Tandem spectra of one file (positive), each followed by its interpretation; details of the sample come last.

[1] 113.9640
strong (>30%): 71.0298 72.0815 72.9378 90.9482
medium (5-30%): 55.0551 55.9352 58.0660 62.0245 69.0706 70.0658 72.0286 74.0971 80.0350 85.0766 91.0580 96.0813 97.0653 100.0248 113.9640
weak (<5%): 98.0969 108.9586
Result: Likely iron adduct ion: FeC2H4NO+. This scan alone may not settle the call. (p = 0.95). Elutes at 174 s.

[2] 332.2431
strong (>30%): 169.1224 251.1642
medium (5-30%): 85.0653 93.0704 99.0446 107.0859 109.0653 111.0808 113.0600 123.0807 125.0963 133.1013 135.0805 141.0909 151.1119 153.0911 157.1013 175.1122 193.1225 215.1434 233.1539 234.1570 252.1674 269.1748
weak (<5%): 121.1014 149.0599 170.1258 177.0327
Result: C17H34NO5+; most likely C17H30O5 as [M+NH4]+. No structure assigned. (p = 0.80). Elutes at 177 s.
Peak assignments: 269.1748 C15H25O4+ (loss of C2H9NO); 251.1642 C15H23O3+ (loss of C2H11NO2); 233.1539 C15H21O2+ (loss of C2H13NO3); 215.1434 C15H19O+ (loss of C2H15NO4); 175.1122 C12H15O+ (loss of C5H19NO4); 169.1224 C10H17O2+ (loss of C7H17NO3); 157.1013 C12H13+ (loss of C5H21NO5); 153.0911 C9H13O2+ (loss of C8H21NO3); 151.1119 C10H15O+ (loss of C7H19NO4); 149.0599 C9H9O2+ (loss of C8H25NO3); 141.0909 C8H13O2+ (loss of C9H21NO3); 135.0805 C9H11O+ (loss of C8H23NO4); 133.1013 C10H13+ (loss of C7H21NO5); 125.0963 C8H13O+; 123.0807 C8H11O+; 121.1014 C9H13+; 113.0600 C6H9O2+; 111.0808 C7H11O+; 109.0653 C7H9O+; 107.0859 C8H11+; 99.0446 C5H7O2+; 93.0704 C7H9+; 85.0653 C5H9O+

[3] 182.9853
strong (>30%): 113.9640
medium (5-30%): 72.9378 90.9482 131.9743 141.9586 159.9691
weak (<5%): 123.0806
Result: Reads as inorganic or metal-containing ion. (p = 0.80). Elutes at 178 s.

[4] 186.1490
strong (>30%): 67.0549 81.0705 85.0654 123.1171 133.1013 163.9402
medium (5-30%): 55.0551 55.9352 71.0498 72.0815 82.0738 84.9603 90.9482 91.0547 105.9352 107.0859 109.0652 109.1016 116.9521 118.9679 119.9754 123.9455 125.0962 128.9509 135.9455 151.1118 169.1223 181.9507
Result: C10H20NO2+; most likely C10H16O2 as [M+NH4]+. No structure assigned. (p = 0.80). Elutes at 178 s.
Peak assignments: 169.1223 C10H17O2+ (loss of NH3); 151.1118 C10H15O+ (loss of H2O + NH3); 133.1013 C10H13+ (loss of 2 H2O + NH3); 125.0962 C8H13O+ (loss of C2H7NO); 123.1171 C9H15+ (loss of CH5NO2); 109.1016 C8H13+ (loss of C2H7NO2); 109.0652 C7H9O+ (loss of C3H11NO); 107.0859 C8H11+ (loss of C2H9NO2); 91.0547 C7H7+ (loss of C3H13NO2); 85.0654 C5H9O+ (loss of C5H11NO); 81.0705 C6H9+ (loss of C4H11NO2); 71.0498 C4H7O+ (loss of C6H13NO); 67.0549 C5H7+ (loss of C5H13NO2); 55.0551 C4H7+ (loss of C6H13NO2)

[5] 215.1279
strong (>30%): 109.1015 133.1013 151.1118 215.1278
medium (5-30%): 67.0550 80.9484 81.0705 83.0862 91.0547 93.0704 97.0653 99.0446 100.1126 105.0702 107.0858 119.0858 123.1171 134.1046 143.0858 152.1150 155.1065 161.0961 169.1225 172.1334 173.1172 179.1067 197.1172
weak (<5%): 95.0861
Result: Tentatively the lipid FA 11:2;O2 (C11H18O4, [M+H]+). (p = 0.59). Elutes at 179 s.
Peak assignments: 215.1278 C11H19O4+ precursor; 197.1172 C11H17O3+ (loss of H2O); 179.1067 C11H15O2+ (loss of 2 H2O); 173.1172 C9H17O3+ (loss of C2H2O); 169.1225 C10H17O2+ (loss of CH2O2); 161.0961 C11H13O+ (loss of 3 H2O); 155.1065 C9H15O2+ (loss of C2H4O2); 151.1118 C10H15O+ (loss of CH2O2 + H2O); 143.0858 C11H11+ (loss of H8O4); 133.1013 C10H13+ (loss of CH6O4); 123.1171 C9H15+ (loss of C2H4O4); 119.0858 C9H11+ (loss of C2H8O4); 109.1015 C8H13+ (loss of C3H6O4); 107.0858 C8H11+ (loss of C3H8O4); 105.0702 C8H9+ (loss of C3H10O4); 99.0446 C5H7O2+ (loss of C6H12O2); 97.0653 C6H9O+ (loss of C5H10O3); 95.0861 C7H11+ (loss of C4H8O4); 93.0704 C7H9+ (loss of C4H10O4); 91.0547 C7H7+ (loss of C4H12O4); 83.0862 C6H11+ (loss of C5H8O4); 81.0705 C6H9+ (loss of C5H10O4); 67.0550 C5H7+ (loss of C6H12O4)

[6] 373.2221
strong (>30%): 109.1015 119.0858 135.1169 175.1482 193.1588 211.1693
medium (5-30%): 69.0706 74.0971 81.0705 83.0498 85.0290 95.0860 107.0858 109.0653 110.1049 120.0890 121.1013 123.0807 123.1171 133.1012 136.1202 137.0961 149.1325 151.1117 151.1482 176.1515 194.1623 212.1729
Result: C19H33O7+; most likely C19H32O7 as [M+H]+. No structure assigned. Likely class: Fatty Acyls. (p = 0.98). Elutes at 179 s.
Peak assignments: 211.1693 C13H23O2+ (loss of C6H10O5); 193.1588 C13H21O+ (loss of C6H12O6); 175.1482 C13H19+ (loss of C6H14O7); 151.1482 C11H19+; 151.1117 C10H15O+; 149.1325 C11H17+; 137.0961 C9H13O+; 135.1169 C10H15+; 133.1012 C10H13+; 123.1171 C9H15+; 123.0807 C8H11O+; 121.1013 C9H13+; 119.0858 C9H11+; 109.1015 C8H13+; 109.0653 C7H9O+; 107.0858 C8H11+; 95.0860 C7H11+; 85.0290 C4H5O2+; 83.0498 C5H7O+; 81.0705 C6H9+; 69.0706 C5H9+
Chance of each structure for C19H32O7 [M+H]+: 12% CC1=CC(=O)CC(C)(C)C1CCC(C)OC1OC(CO)C(O)C(O)C1O; 88% other

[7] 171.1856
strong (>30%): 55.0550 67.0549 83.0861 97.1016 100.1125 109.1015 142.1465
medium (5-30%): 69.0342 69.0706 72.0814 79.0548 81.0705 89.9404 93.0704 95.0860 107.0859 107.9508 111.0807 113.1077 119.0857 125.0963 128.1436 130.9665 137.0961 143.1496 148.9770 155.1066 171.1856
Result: C10H23N2+; most likely C10H22N2 as [M+H]+. No structure assigned. (p = 0.82). Elutes at 182 s.
Peak assignments: 171.1856 C10H23N2+ precursor; 128.1436 C8H18N+ (loss of C2H5N); 113.1077 C6H13N2+ (loss of C4H10); 100.1125 C6H14N+ (loss of C4H9N); 97.1016 C7H13+ (loss of C3H10N2); 93.0704 C7H9+ (loss of C3H14N2); 83.0861 C6H11+ (loss of C4H12N2); 81.0705 C6H9+ (loss of C4H14N2); 79.0548 C6H7+ (loss of C4H16N2); 72.0814 C4H10N+ (loss of C6H13N); 69.0706 C5H9+ (loss of C5H14N2); 67.0549 C5H7+ (loss of C5H16N2); 55.0550 C4H7+ (loss of C6H16N2)

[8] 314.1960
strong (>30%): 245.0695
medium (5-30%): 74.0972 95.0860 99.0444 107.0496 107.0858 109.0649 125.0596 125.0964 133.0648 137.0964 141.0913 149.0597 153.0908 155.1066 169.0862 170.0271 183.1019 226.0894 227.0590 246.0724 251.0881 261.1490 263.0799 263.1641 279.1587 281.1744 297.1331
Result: Ion formula probably C16H28NO5+. This scan alone may not settle the call. Much of the strong signal is not assigned to this ion. Elutes at 182 s.

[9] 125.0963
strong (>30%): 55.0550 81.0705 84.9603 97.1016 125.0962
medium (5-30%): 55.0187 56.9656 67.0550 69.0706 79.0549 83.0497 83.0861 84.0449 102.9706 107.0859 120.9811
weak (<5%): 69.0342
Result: C8H13O+; most likely C8H12O as [M+H]+. No structure assigned. (p = 0.78). Elutes at 183 s.
Peak assignments: 125.0962 C8H13O+ precursor; 107.0859 C8H11+ (loss of H2O); 97.1016 C7H13+ (loss of CO); 83.0861 C6H11+ (loss of C2H2O); 83.0497 C5H7O+ (loss of C3H6); 81.0705 C6H9+ (loss of C2H4O); 79.0549 C6H7+ (loss of C2H6O); 69.0706 C5H9+ (loss of C3H4O); 69.0342 C4H5O+ (loss of C4H8); 67.0550 C5H7+ (loss of C3H6O); 55.0550 C4H7+ (loss of C4H6O); 55.0187 C3H3O+ (loss of C5H10)

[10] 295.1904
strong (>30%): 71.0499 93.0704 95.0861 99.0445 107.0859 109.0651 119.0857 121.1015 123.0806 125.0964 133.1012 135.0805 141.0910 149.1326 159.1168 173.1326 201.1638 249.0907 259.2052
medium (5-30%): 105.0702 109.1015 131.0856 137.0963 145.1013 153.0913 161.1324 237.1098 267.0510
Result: C17H27O4+; most likely C17H26O4 as [M+H]+. No structure assigned. (p = 0.81). Elutes at 183 s.
Peak assignments: 201.1638 C15H21+ (loss of C2H6O4); 173.1326 C13H17+ (loss of C4H10O4); 161.1324 C12H17+ (loss of C5H10O4); 159.1168 C12H15+ (loss of C5H12O4); 153.0913 C9H13O2+ (loss of C8H14O2); 149.1326 C11H17+ (loss of C6H10O4); 145.1013 C11H13+ (loss of C6H14O4); 141.0910 C8H13O2+ (loss of C9H14O2); 137.0963 C9H13O+ (loss of C8H14O3); 135.0805 C9H11O+ (loss of C8H16O3); 133.1012 C10H13+ (loss of C7H14O4); 131.0856 C10H11+ (loss of C7H16O4); 125.0964 C8H13O+ (loss of C9H14O3); 123.0806 C8H11O+ (loss of C9H16O3); 121.1015 C9H13+ (loss of C8H14O4); 119.0857 C9H11+ (loss of C8H16O4); 109.1015 C8H13+ (loss of C9H14O4); 109.0651 C7H9O+ (loss of C10H18O3); 107.0859 C8H11+ (loss of C9H16O4); 105.0702 C8H9+ (loss of C9H18O4); 99.0445 C5H7O2+ (loss of C12H20O2); 95.0861 C7H11+; 93.0704 C7H9+; 71.0499 C4H7O+

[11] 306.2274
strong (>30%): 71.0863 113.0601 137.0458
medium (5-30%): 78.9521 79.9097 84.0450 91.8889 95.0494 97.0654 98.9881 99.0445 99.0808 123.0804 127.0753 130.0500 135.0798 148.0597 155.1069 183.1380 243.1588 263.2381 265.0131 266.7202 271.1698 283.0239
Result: Ion formula probably C15H32NO5+. This scan alone may not settle the call. (p = 0.76). Elutes at 184 s.
Peak assignments: 243.1588 C13H23O4+ (loss of C2H9NO); 155.1069 C9H15O2+ (loss of C6H17NO3); 135.0798 C9H11O+ (loss of C6H21NO4); 130.0500 C5H8NO3+ (loss of C10H24O2); 127.0753 C7H11O2+ (loss of C8H21NO3); 123.0804 C8H11O+ (loss of C7H21NO4); 113.0601 C6H9O2+ (loss of C9H23NO3); 99.0808 C6H11O+; 99.0445 C5H7O2+; 97.0654 C6H9O+; 95.0494 C6H7O+; 84.0450 C4H6NO+; 71.0863 C5H11+

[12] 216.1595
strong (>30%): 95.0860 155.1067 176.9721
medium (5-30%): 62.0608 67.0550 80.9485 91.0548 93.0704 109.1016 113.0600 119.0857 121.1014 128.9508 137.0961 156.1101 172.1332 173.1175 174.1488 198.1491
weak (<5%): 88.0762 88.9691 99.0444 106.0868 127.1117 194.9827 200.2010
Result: Ion formula probably C11H22NO3+. (p = 0.78). Elutes at 185 s.
Peak assignments: 198.1491 C11H20NO2+ (loss of H2O); 174.1488 C9H20NO2+ (loss of C2H2O); 173.1175 C9H17O3+ (loss of C2H5N); 172.1332 C9H18NO2+ (loss of C2H4O); 155.1067 C9H15O2+ (loss of C2H7NO); 137.0961 C9H13O+ (loss of C2H9NO2); 127.1117 C8H15O+ (loss of C3H7NO2); 121.1014 C9H13+ (loss of C2H9NO3); 119.0857 C9H11+ (loss of C2H11NO3); 113.0600 C6H9O2+ (loss of C5H13NO); 109.1016 C8H13+ (loss of C3H9NO3); 106.0868 C4H12NO2+ (loss of C7H10O); 99.0444 C5H7O2+ (loss of C6H15NO); 95.0860 C7H11+ (loss of C4H11NO3); 93.0704 C7H9+ (loss of C4H13NO3); 91.0548 C7H7+ (loss of C4H15NO3); 88.0762 C4H10NO+ (loss of C7H12O2); 67.0550 C5H7+ (loss of C6H15NO3); 62.0608 C2H8NO+ (loss of C9H14O2)

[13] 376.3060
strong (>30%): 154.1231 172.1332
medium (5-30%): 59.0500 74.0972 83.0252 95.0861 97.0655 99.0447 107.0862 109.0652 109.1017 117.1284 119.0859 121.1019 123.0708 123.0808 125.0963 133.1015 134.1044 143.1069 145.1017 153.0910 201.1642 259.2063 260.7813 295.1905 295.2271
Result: Ion formula probably C20H42NO5+. (p = 0.83). Elutes at 185 s.
Peak assignments: 295.2271 C18H31O3+ (loss of C2H11NO2); 259.2063 C18H27O+ (loss of C2H15NO4); 201.1642 C15H21+ (loss of C5H21NO5); 172.1332 C9H18NO2+; 154.1231 C9H16NO+; 153.0910 C9H13O2+; 145.1017 C11H13+; 143.1069 C8H15O2+; 133.1015 C10H13+; 125.0963 C8H13O+; 123.0808 C8H11O+; 121.1019 C9H13+; 119.0859 C9H11+; 117.1284 C7H17O+; 109.1017 C8H13+; 109.0652 C7H9O+; 107.0862 C8H11+; 99.0447 C5H7O2+; 97.0655 C6H9O+; 95.0861 C7H11+; 74.0972 C4H12N+; 59.0500 C3H7O+
Chance of each structure for C20H38O5 [M+NH4]+: 15% 13,14-dihydro Prostaglandin F1-alpha, CCCCCC(O)CCC1C(O)CC(O)C1CCCCCCC(=O)O; 85% other

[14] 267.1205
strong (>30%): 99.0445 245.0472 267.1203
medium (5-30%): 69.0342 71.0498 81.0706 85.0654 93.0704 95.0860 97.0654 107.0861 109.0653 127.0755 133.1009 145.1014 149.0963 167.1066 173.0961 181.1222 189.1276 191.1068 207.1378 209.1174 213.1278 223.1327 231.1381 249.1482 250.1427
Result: Ion formula probably C12H20NaO5+. (p = 0.56). Elutes at 186 s.
Peak assignments: 267.1203 C12H20NaO5+ precursor; 209.1174 C12H17O3+ (loss of H3NaO2); 191.1068 C12H15O2+ (loss of H5NaO3); 181.1222 C11H17O2+ (loss of CH3NaO3); 173.0961 C12H13O+ (loss of H7NaO4); 167.1066 C10H15O2+ (loss of C2H5NaO3); 149.0963 C10H13O+ (loss of C2H7NaO4); 145.1014 C11H13+ (loss of CH7NaO5); 133.1009 C10H13+ (loss of C2H7NaO5); 127.0755 C7H11O2+ (loss of C5H9NaO3); 109.0653 C7H9O+ (loss of C5H11NaO4); 107.0861 C8H11+ (loss of C4H9NaO5); 99.0445 C5H7O2+ (loss of C7H13NaO3); 97.0654 C6H9O+ (loss of C6H11NaO4); 95.0860 C7H11+ (loss of C5H9NaO5); 93.0704 C7H9+ (loss of C5H11NaO5); 85.0654 C5H9O+ (loss of C7H11NaO4); 81.0706 C6H9+ (loss of C6H11NaO5); 71.0498 C4H7O+ (loss of C8H13NaO4); 69.0342 C4H5O+ (loss of C8H15NaO4)

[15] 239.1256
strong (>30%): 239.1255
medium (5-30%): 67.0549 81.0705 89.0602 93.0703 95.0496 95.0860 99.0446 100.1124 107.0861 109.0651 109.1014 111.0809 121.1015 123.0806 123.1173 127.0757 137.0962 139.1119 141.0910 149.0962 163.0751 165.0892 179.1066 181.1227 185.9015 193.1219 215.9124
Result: Ion formula probably C11H20NaO4+. This spectrum alone may not be enough to confirm it. (p = 0.61). Elutes at 187 s.
Peak assignments: 239.1255 C11H20NaO4+ precursor; 181.1227 C11H17O2+ (loss of H3NaO2); 179.1066 C11H15O2+ (loss of H5NaO2); 165.0892 C8H14NaO2+ (loss of C3H6O2); 149.0962 C10H13O+ (loss of CH7NaO3); 141.0910 C8H13O2+ (loss of C3H7NaO2); 139.1119 C9H15O+ (loss of C2H5NaO3); 137.0962 C9H13O+ (loss of C2H7NaO3); 127.0757 C7H11O2+ (loss of C4H9NaO2); 123.1173 C9H15+ (loss of C2H5NaO4); 123.0806 C8H11O+ (loss of C3H9NaO3); 121.1015 C9H13+ (loss of C2H7NaO4); 111.0809 C7H11O+ (loss of C4H9NaO3); 109.1014 C8H13+ (loss of C3H7NaO4); 109.0651 C7H9O+ (loss of C4H11NaO3); 107.0861 C8H11+ (loss of C3H9NaO4); 99.0446 C5H7O2+ (loss of C6H13NaO2); 95.0860 C7H11+ (loss of C4H9NaO4); 95.0496 C6H7O+ (loss of C5H13NaO3); 93.0703 C7H9+ (loss of C4H11NaO4); 89.0602 C4H9O2+ (loss of C7H11NaO2); 81.0705 C6H9+ (loss of C5H11NaO4); 67.0549 C5H7+ (loss of C6H13NaO4)

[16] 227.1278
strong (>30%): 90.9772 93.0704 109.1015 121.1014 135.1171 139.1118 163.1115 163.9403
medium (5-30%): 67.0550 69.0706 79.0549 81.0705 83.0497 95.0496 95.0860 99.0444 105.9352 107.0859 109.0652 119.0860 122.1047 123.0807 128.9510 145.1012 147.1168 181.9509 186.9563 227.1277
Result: C12H19O4+; most likely C12H18O4 as [M+H]+. No structure assigned. (p = 0.83). Elutes at 188 s.
Peak assignments: 227.1277 C12H19O4+ precursor; 163.1115 C11H15O+ (loss of CH2O2 + H2O); 147.1168 C11H15+ (loss of CH4O4); 145.1012 C11H13+ (loss of CH6O4); 139.1118 C9H15O+ (loss of C3H4O3); 135.1171 C10H15+ (loss of C2H4O4); 123.0807 C8H11O+ (loss of C4H8O3); 121.1014 C9H13+ (loss of C3H6O4); 119.0860 C9H11+ (loss of C3H8O4); 109.1015 C8H13+ (loss of C4H6O4); 109.0652 C7H9O+ (loss of C5H10O3); 107.0859 C8H11+ (loss of C4H8O4); 99.0444 C5H7O2+ (loss of C7H12O2); 95.0860 C7H11+ (loss of C5H8O4); 95.0496 C6H7O+ (loss of C6H12O3); 93.0704 C7H9+ (loss of C5H10O4); 83.0497 C5H7O+ (loss of C7H12O3); 81.0705 C6H9+ (loss of C6H10O4); 79.0549 C6H7+ (loss of C6H12O4); 69.0706 C5H9+ (loss of C7H10O4); 67.0550 C5H7+ (loss of C7H12O4)

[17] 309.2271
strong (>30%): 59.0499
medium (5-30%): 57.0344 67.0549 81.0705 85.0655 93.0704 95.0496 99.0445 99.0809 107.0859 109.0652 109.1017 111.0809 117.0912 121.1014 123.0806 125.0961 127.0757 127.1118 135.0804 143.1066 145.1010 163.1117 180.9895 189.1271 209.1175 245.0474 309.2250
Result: Ion formula probably C15H33O6+. (p = 0.88). Elutes at 188 s.
Peak assignments: 309.2250 C15H33O6+ precursor; 163.1117 C11H15O+ (loss of C4H18O5); 145.1010 C11H13+ (loss of C4H20O6); 143.1066 C8H15O2+ (loss of C7H18O4); 135.0804 C9H11O+ (loss of C6H22O5); 127.1118 C8H15O+ (loss of C7H18O5); 127.0757 C7H11O2+ (loss of C8H22O4); 125.0961 C8H13O+ (loss of C7H20O5); 123.0806 C8H11O+ (loss of C7H22O5); 121.1014 C9H13+ (loss of C6H20O6); 117.0912 C6H13O2+ (loss of C9H20O4); 111.0809 C7H11O+ (loss of C8H22O5); 109.1017 C8H13+; 109.0652 C7H9O+; 107.0859 C8H11+; 99.0809 C6H11O+; 99.0445 C5H7O2+; 95.0496 C6H7O+; 93.0704 C7H9+; 85.0655 C5H9O+; 81.0705 C6H9+; 67.0549 C5H7+; 59.0499 C3H7O+; 57.0344 C3H5O+
Chance of each structure for C15H32O6 [M+H]+: 20% PPG (5), CC(O)COC(C)COC(C)COC(C)COC(C)CO; 7% CC(O)COC(C)COCC(C)OCC(C)OCC(C)O; 4% 2-[2-(2-hydroxypropoxy)propoxy]-7-methyloctane-1,5,7-triol, CC(O)COC(C)COC(CO)CCC(O)CC(C)(C)O; 69% other

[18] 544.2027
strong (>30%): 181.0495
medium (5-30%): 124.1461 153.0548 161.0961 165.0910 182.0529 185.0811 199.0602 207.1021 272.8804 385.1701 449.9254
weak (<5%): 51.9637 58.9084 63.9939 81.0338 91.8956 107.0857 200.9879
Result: [M+NH4]+ of C24H30O13; a weak lead is COc1cc(C(=O)OCC2OC(Oc3cc(OC)c(OC)c(OC)c3)C(O)C(O)C2O)cc(OC)c1O or something close to it. Likely class: Tannins. (p = 0.52). Elutes at 189 s.
Peak assignments: 385.1701 C15H29O11+ (loss of C9H5NO2); 207.1021 C12H15O3+; 200.9879 C3H5O10+; 199.0602 C9H11O5+; 185.0811 C9H13O4+; 181.0495 C9H9O4+; 165.0910 C10H13O2+; 161.0961 C11H13O+; 153.0548 C8H9O3+; 107.0857 C8H11+; 81.0338 C5H5O+
Chance of each structure for C24H30O13 [M+NH4]+: 38% COc1cc(C(=O)OCC2OC(Oc3cc(OC)c(OC)c(OC)c3)C(O)C(O)C2O)cc(OC)c1O; 62% other

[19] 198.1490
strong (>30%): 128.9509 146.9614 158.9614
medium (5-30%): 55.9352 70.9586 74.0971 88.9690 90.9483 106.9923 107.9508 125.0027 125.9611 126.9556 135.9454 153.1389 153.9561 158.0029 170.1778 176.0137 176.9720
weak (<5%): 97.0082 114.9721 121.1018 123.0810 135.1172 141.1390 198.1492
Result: Ion formula probably C11H20NO2+. This scan alone may not settle the call. Much of the strong signal is not assigned to this ion. Elutes at 189 s.

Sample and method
Organism: Homo sapiens
Acquired on: Q Exactive
Study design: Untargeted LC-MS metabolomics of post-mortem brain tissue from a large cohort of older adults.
Sample: material: brain tissue
Study: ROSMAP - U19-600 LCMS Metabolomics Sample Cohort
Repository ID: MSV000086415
